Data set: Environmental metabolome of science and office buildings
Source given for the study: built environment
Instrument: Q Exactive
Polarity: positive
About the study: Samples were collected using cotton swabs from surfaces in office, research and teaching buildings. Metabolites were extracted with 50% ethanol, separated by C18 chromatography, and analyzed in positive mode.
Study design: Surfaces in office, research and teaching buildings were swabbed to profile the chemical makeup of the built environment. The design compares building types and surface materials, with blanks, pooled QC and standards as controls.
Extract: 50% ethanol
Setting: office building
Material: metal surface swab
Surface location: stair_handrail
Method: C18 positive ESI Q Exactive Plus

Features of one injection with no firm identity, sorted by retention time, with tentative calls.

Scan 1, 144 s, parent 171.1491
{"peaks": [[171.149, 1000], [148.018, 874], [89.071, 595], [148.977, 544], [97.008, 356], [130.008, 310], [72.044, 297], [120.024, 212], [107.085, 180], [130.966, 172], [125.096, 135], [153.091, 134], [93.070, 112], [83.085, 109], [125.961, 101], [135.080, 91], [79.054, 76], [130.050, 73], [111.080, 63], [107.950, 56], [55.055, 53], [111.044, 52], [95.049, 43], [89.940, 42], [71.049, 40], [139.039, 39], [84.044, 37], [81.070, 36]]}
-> Ion formula probably C9H19N2O+. A better scan would help confirm this. Some main peaks are unassigned, so the spectrum may be mixed.

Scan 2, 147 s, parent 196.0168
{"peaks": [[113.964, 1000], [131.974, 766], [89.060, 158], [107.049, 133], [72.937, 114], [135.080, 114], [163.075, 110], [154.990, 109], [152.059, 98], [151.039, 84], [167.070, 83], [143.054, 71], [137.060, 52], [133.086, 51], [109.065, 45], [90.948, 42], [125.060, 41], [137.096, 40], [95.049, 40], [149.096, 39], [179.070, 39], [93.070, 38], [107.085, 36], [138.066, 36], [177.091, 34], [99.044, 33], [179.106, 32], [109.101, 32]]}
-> Probably not a sample metabolite as such: iron adduct ion, FeC6H10N3O+.

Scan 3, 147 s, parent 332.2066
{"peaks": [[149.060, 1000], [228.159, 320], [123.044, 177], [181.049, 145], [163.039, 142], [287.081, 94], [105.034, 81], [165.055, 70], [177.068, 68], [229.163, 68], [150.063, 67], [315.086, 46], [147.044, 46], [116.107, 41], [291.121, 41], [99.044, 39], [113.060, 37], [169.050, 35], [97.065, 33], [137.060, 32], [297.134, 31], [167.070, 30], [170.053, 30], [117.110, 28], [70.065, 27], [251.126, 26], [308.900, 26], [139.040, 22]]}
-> Ion formula probably C16H30NO6+. A better scan would help confirm this.
Peak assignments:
m/z 228.159 C12H22NO3+
m/z 181.049 C9H9O4+
m/z 165.055 C9H9O3+
m/z 163.039 C9H7O3+
m/z 149.060 C9H9O2+
m/z 147.044 C9H7O2+
m/z 123.044 C7H7O2+
m/z 105.034 C7H5O+

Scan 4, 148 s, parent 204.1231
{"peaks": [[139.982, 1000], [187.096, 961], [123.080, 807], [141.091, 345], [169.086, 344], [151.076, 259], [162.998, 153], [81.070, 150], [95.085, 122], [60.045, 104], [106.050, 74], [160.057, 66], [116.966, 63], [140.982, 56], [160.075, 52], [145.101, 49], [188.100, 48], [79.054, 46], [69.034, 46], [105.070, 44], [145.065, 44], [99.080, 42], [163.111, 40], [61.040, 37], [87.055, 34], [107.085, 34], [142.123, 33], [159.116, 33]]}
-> Likely formula C9H14O4 ([M+NH4]+, ion C9H18NO4+).
Peak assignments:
m/z 187.096 C9H15O4+ (NH3 lost)
m/z 169.086 C9H13O3+ (H2O + NH3 lost)
m/z 151.076 C9H11O2+ (2 H2O + NH3 lost)
m/z 141.091 C8H13O2+ (CH5NO2 lost)
m/z 123.080 C8H11O+ (CH7NO3 lost)
m/z 105.070 C8H9+ (CH9NO4 lost)
m/z 99.080 C6H11O+
m/z 95.085 C7H11+
m/z 81.070 C6H9+
m/z 79.054 C6H7+
m/z 69.034 C4H5O+

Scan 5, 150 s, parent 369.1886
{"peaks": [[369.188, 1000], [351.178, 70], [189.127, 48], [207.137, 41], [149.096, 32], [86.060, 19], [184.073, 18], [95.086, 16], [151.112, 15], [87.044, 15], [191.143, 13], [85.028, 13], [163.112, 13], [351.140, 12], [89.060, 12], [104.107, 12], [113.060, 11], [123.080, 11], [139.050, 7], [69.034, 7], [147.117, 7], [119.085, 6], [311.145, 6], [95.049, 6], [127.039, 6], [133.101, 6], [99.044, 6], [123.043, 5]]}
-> Ranked ion formulas (unconfirmed): C15H25N6O5+ 0.62. The first would be C15H24N6O5 as [M+H]+. If C15H25N6O5+: main product ions: 351.178 C15H23N6O4+, 311.145 C12H19N6O4+, 163.112 C11H15O+, 151.112 C10H15O+, 149.096 C10H13O+, 147.117 C11H15+, 139.050 C6H7N2O2+, 133.101 C10H13+, 127.039 C6H7O3+, 123.080 C8H11O+, 123.043 C7H7O2+, 119.085 C9H11+, 113.060 C6H9O2+, 104.107 C5H14NO+, 99.044 C5H7O2+, 95.086 C7H11+, 95.049 C6H7O+, 89.060 C4H9O2+, 87.044 C4H7O2+, 86.060 C4H8NO+, 85.028 C4H5O2+, 69.034 C4H5O+. Neutral losses: H2O to 351.178.

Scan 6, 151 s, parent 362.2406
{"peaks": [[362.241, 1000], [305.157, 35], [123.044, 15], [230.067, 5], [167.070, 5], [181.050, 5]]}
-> Ion formula probably C18H33N3NaO3+. Another ion of the same compound would help confirm this.

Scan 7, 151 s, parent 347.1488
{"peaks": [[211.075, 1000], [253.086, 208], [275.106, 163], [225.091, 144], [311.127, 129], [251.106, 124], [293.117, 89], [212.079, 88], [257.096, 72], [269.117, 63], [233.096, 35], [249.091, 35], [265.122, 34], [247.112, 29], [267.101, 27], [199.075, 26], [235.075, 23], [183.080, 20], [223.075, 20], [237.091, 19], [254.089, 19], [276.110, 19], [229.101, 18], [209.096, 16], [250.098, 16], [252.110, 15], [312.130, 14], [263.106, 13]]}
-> [M+H]+ of C19H22O6; a weak lead is Oc1ccc2cc1-c1cc(ccc1O)CC(O)C(O)CC(O)C(O)C2 or something close to it.
Peak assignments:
m/z 311.127 C19H19O4+ (2 H2O lost)
m/z 293.117 C19H17O3+ (3 H2O lost)
m/z 275.106 C19H15O2+ (H8O4 lost)
m/z 269.117 C17H17O3+ (C2H6O3 lost)
m/z 257.096 C19H13O+ (H10O5 lost)
m/z 253.086 C16H13O3+ (C3H10O3 lost)
m/z 251.106 C17H15O2+ (C2H8O4 lost)
m/z 225.091 C15H13O2+
m/z 211.075 C14H11O2+
Chance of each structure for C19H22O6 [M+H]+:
Oc1ccc2cc1-c1cc(ccc1O)CC(O)C(O)CC(O)C(O)C2 35%
Oc1ccc2cc1-c1cc(ccc1O)CC(O)C(O)C(O)CC(O)C2 11%
none of these 54%

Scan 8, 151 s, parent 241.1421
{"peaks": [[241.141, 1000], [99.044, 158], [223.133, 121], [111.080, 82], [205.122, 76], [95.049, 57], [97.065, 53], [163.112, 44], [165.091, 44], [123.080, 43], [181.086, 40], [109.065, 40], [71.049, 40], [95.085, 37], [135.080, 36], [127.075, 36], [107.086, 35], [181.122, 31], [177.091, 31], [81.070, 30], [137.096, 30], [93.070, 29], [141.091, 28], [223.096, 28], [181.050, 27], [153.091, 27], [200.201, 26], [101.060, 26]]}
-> Neutral losses: H2O to 223.133, 2 H2O to 205.122, C2H4O2 to 181.122, C6H10O4 to 95.085. Fragments with one fitting formula: 163.112 C11H15O+, 141.091 C8H13O2+, 137.096 C9H13O+, 135.080 C9H11O+, 127.075 C7H11O2+, 123.080 C8H11O+, 111.080 C7H11O+, 109.065 C7H9O+, 107.086 C8H11+, 101.060 C5H9O2+, 99.044 C5H7O2+, 97.065 C6H9O+, 95.085 C7H11+, 95.049 C6H7O+, 93.070 C7H9+, 81.070 C6H9+, 71.049 C4H7O+.

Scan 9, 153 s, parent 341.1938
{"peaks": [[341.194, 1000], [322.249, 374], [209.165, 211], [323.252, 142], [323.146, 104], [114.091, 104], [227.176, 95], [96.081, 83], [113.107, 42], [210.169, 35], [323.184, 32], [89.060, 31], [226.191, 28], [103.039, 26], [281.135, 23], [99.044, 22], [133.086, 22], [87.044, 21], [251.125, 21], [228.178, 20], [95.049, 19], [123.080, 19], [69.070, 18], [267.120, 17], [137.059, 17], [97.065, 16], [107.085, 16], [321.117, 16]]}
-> Fragments with one fitting formula: 133.086 C6H13O3+, 123.080 C8H11O+, 114.091 C6H12NO+, 113.107 C6H13N2+, 103.039 C4H7O3+, 99.044 C5H7O2+, 96.081 C6H10N+, 95.049 C6H7O+, 89.060 C4H9O2+, 87.044 C4H7O2+.

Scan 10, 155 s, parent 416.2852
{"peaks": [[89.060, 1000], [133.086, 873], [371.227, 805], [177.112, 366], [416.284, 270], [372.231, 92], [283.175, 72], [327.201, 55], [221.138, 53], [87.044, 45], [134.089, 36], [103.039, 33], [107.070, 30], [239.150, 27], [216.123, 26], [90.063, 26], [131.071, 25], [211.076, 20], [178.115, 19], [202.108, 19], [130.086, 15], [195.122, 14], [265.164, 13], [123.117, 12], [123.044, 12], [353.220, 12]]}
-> Likely formula C18H38O9 ([M+NH4]+, ion C18H42NO9+). Class: Organooxygen compounds.
Peak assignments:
m/z 416.284 precursor
m/z 371.227 C16H35O9+ (C2H7N lost)
m/z 327.201 C14H31O8+ (C4H11NO lost)
m/z 283.175 C12H27O7+
m/z 221.138 C10H21O5+
m/z 177.112 C8H17O4+
m/z 133.086 C6H13O3+
m/z 89.060 C4H9O2+
m/z 87.044 C4H7O2+
Chance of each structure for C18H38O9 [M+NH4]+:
3,6,9,12,15,18,21,24-octaoxahexacosan-1-ol, CCOCCOCCOCCOCCOCCOCCOCCOCCO 41%
none of these 59%

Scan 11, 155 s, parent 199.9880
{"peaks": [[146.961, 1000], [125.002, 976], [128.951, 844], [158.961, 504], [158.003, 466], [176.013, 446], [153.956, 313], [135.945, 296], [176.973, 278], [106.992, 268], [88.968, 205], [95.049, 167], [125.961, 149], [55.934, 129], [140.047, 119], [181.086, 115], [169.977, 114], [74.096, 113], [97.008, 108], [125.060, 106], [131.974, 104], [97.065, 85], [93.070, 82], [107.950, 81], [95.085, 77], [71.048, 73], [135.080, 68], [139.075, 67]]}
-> Probably not a sample metabolite as such: iron adduct ion, FeC5H8N2O3+.

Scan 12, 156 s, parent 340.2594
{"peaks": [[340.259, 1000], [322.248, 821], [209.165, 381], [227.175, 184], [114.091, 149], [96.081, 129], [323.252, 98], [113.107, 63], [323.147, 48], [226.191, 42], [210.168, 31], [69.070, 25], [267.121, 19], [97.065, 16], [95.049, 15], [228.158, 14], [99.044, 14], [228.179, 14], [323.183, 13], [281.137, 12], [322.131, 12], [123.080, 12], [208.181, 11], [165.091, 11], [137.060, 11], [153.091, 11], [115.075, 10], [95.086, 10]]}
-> Likely O=C1CCCCCNC(=O)CCCCCNC(=O)CCCCCN1 (C18H33N3O3, [M+H]+). Class: Lactams.
Peak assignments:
m/z 340.259 precursor
m/z 322.248 C18H32N3O2+ (H2O lost)
m/z 227.175 C12H23N2O2+
m/z 226.191 C12H24N3O+
m/z 209.165 C12H21N2O+
m/z 114.091 C6H12NO+
m/z 113.107 C6H13N2+
m/z 96.081 C6H10N+
Chance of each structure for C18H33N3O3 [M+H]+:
O=C1CCCCCNC(=O)CCCCCNC(=O)CCCCCN1 74%
none of these 26%

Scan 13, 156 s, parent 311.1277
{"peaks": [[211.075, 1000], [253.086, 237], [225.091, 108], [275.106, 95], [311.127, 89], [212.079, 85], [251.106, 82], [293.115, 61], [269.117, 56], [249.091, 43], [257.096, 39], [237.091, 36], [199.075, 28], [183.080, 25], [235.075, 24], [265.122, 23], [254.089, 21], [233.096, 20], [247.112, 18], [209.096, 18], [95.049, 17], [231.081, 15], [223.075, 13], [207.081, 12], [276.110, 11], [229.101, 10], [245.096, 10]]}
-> Ion formula C19H19O4+; adduct and structure open. A better scan would help confirm this.
Peak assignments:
m/z 311.127 precursor
m/z 275.106 C19H15O2+ (2 H2O lost)
m/z 269.117 C17H17O3+ (C2H2O lost)
m/z 253.086 C16H13O3+ (C3H6O lost)
m/z 251.106 C17H15O2+ (C2H4O2 lost)
m/z 249.091 C17H13O2+ (C2H6O2 lost)
m/z 225.091 C15H13O2+ (C4H6O2 lost)
m/z 211.075 C14H11O2+

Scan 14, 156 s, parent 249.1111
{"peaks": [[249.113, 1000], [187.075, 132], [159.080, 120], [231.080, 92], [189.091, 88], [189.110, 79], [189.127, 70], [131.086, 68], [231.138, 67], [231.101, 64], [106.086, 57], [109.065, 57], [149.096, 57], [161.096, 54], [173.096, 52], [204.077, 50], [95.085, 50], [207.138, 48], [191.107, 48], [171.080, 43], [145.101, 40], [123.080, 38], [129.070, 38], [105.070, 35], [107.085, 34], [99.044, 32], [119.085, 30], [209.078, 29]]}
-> Ion formula probably C14H17O4+.
Peak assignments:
m/z 249.113 precursor
m/z 231.101 C14H15O3+ (H2O lost)
m/z 204.077 C12H12O3+•
m/z 191.107 C12H15O2+ (C2H2O2 lost)
m/z 189.091 C12H13O2+ (C2H4O2 lost)
m/z 187.075 C12H11O2+ (C2H6O2 lost)
m/z 173.096 C12H13O+ (C2H4O3 lost)
m/z 171.080 C12H11O+ (C2H6O3 lost)
m/z 161.096 C11H13O+ (C3H4O3 lost)
m/z 159.080 C11H11O+ (C3H6O3 lost)
m/z 149.096 C10H13O+
m/z 145.101 C11H13+
m/z 131.086 C10H11+
m/z 129.070 C10H9+
m/z 123.080 C8H11O+
m/z 119.085 C9H11+
m/z 109.065 C7H9O+
m/z 107.085 C8H11+
m/z 105.070 C8H9+
m/z 99.044 C5H7O2+
m/z 95.085 C7H11+

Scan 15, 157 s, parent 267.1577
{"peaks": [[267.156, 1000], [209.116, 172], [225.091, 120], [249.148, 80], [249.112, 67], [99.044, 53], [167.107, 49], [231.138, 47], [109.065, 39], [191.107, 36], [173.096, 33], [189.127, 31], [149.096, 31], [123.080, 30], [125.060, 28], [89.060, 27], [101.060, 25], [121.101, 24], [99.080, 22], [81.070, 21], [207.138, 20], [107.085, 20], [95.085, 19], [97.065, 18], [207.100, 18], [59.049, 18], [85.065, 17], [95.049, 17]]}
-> Neutral losses: H2O to 249.148, 2 H2O to 231.138. Fragments with one fitting formula: 149.096 C10H13O+, 125.060 C7H9O2+, 123.080 C8H11O+, 121.101 C9H13+, 109.065 C7H9O+, 107.085 C8H11+, 101.060 C5H9O2+, 99.080 C6H11O+, 99.044 C5H7O2+, 97.065 C6H9O+, 95.085 C7H11+, 95.049 C6H7O+, 89.060 C4H9O2+, 85.065 C5H9O+, 81.070 C6H9+, 59.049 C3H7O+.

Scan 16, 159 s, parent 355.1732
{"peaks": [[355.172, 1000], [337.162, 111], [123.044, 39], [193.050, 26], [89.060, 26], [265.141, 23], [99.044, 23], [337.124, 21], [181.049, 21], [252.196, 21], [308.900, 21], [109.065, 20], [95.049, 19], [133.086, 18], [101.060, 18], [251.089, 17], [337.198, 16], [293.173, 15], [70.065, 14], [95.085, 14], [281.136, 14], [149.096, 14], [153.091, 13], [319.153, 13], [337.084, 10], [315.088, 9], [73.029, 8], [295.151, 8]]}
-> Neutral losses: H2O to 337.162. Fragments with one fitting formula: 149.096 C10H13O+, 133.086 C6H13O3+, 123.044 C7H7O2+, 109.065 C7H9O+, 101.060 C5H9O2+, 99.044 C5H7O2+, 95.085 C7H11+, 95.049 C6H7O+, 89.060 C4H9O2+, 73.029 C3H5O2+, 70.065 C4H8N+.

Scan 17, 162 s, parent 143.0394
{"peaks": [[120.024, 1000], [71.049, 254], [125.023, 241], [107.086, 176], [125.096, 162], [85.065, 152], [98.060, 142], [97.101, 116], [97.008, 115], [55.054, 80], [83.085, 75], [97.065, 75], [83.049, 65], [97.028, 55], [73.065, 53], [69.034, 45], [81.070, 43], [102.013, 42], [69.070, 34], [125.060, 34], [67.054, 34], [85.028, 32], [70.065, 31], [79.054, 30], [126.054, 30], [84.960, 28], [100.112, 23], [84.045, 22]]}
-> Fragments with one fitting formula: 98.060 C5H8NO+, 97.065 C6H9O+, 83.049 C5H7O+, 71.049 C4H7O+.

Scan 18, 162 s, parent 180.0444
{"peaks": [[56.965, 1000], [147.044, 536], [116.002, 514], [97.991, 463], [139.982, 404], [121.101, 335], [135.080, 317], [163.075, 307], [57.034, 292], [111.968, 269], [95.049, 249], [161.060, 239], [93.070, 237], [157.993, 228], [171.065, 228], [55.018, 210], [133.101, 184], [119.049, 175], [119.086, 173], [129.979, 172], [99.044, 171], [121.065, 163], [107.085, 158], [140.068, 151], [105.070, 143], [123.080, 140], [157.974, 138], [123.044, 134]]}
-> Fragments with one fitting formula: 105.070 C8H9+, 57.034 C3H5O+, 55.018 C3H3O+.

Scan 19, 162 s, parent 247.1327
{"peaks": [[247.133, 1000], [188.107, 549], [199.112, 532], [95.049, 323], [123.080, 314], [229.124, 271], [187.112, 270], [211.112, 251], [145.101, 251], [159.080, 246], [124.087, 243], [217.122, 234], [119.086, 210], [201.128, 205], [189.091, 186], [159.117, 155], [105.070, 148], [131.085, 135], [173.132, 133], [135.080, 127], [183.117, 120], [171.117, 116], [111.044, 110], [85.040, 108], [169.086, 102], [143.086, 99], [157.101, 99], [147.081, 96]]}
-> Ion formula C15H19O3+; adduct and structure open.
Peak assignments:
m/z 247.133 precursor
m/z 217.122 C14H17O2+ (CH2O lost)
m/z 211.112 C15H15O+ (2 H2O lost)
m/z 201.128 C14H17O+ (CH2O2 lost)
m/z 199.112 C14H15O+ (CH4O2 lost)
m/z 189.091 C12H13O2+ (C3H6O lost)
m/z 187.112 C13H15O+ (C2H4O2 lost)
m/z 183.117 C14H15+ (CH2O2 + H2O lost)
m/z 173.132 C13H17+ (C2H2O3 lost)
m/z 171.117 C13H15+ (C2H4O3 lost)
m/z 169.086 C9H13O3+ (C6H6 lost)
m/z 159.117 C12H15+ (C3H4O3 lost)
m/z 159.080 C11H11O+ (C4H8O2 lost)
m/z 157.101 C12H13+ (C3H6O3 lost)
m/z 147.081 C10H11O+
m/z 145.101 C11H13+
m/z 143.086 C11H11+
m/z 135.080 C9H11O+
m/z 131.085 C10H11+
m/z 123.080 C8H11O+
m/z 119.086 C9H11+
m/z 111.044 C6H7O2+
m/z 105.070 C8H9+
m/z 95.049 C6H7O+
